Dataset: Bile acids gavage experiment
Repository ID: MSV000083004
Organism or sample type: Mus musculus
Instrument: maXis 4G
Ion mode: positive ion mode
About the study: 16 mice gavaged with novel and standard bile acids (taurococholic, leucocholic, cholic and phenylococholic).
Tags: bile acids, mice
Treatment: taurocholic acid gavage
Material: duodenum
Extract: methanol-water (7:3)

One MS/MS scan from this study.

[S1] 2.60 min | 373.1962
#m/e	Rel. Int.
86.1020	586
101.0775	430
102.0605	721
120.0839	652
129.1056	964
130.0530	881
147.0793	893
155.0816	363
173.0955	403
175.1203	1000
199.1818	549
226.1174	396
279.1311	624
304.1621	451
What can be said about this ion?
Best ion formula, uncertain: C22H29O5+. A better scan would help confirm this. Some main peaks are unassigned, so the spectrum may be mixed.
